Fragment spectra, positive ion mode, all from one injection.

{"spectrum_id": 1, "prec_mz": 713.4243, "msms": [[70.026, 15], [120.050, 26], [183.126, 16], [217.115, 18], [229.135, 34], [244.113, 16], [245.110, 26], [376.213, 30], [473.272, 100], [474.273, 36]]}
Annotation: No annotation. RT 3.9 min.

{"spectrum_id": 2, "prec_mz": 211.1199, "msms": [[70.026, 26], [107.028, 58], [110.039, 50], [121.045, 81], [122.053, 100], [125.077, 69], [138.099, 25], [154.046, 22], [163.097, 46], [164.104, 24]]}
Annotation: Not annotated. RT 4.2 min.

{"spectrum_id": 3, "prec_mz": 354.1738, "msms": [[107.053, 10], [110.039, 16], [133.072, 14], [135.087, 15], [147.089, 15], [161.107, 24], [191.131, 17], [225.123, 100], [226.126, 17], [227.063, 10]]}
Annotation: Fragments with one fitting formula: 161.107 C10H13N2+. RT 4.2 min.

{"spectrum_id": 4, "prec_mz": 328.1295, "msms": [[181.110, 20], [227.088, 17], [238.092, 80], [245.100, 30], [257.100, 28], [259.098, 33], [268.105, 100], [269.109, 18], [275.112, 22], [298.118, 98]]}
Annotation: Neutral losses: CH2O to 298.118. RT 4.3 min.

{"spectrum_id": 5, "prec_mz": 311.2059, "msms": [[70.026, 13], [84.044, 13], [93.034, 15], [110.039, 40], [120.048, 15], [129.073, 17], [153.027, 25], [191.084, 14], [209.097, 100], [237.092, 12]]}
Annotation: Fragments with one fitting formula: 93.034 C6H5O+, 84.044 C4H6NO+. RT 4.3 min.

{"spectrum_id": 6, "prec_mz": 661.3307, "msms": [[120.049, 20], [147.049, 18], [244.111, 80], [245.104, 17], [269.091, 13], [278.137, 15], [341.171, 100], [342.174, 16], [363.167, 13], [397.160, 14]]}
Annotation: No confident match or formula. RT 4.3 min.

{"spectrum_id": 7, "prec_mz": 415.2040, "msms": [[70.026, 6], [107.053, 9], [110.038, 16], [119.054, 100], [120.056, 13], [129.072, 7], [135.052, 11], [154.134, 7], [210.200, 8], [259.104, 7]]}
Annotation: Fragments with one fitting formula: 154.134 C8H16N3+. RT 4.6 min.

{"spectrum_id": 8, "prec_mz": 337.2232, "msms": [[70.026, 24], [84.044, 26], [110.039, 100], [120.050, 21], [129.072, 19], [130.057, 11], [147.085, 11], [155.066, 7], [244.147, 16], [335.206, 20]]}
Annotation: Fragments with one fitting formula: 84.044 C4H6NO+. Often a marker: 84.044 (glutamate or glutamine fragment); isomers are possible. RT 4.6 min.

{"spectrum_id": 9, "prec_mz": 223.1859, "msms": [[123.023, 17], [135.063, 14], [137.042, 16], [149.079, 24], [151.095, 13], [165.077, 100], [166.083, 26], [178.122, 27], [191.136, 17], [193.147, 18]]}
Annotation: No annotation. RT 4.6 min.

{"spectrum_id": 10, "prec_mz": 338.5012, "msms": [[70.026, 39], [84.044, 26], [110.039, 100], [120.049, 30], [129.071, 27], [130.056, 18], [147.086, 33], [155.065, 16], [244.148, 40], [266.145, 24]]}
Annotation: Fragments with one fitting formula: 84.044 C4H6NO+. Often a marker: 84.044 (glutamate or glutamine fragment); isomers are possible. RT 5.1 min.

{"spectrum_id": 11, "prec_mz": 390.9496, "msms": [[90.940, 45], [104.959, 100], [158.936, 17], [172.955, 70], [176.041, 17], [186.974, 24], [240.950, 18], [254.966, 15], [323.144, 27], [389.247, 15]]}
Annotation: Reads as inorganic or metal-containing ion. (p = 0.80). RT 7.8 min.

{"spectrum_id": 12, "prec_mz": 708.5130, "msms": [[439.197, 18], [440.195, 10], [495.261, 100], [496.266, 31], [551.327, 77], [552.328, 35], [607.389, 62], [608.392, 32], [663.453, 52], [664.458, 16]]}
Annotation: Neutral losses: C2H7N to 663.453. Ranked ion formulas (unconfirmed): C37H76NO7P2+, score 0.12. RT 8.5 min.

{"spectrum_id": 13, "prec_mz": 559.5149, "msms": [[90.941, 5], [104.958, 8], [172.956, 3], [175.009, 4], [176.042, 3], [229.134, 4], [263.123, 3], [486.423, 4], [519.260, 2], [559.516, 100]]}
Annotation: Reads as inorganic or metal-containing ion. This scan alone may not settle the call. (p = 0.78). RT 9.1 min.

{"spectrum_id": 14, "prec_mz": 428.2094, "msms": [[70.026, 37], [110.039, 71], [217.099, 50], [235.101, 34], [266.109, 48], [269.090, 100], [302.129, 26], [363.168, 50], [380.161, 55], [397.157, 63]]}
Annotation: Likely calcium adduct ion: CaC17H39NO6Cl+. (p = 0.59). RT 9.5 min.

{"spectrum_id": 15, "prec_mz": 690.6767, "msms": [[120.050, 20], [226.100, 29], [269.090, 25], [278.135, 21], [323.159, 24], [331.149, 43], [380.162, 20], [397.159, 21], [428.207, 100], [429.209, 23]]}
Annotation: Not annotated. RT 9.5 min.

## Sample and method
Source: Paenibacillus
MS platform: impact HD
Preparation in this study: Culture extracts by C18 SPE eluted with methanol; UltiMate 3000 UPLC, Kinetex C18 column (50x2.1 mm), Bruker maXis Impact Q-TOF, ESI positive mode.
Time: 48 h
Material: bacterial culture extract
Medium: BHI
Treatment: coffee extract
Title: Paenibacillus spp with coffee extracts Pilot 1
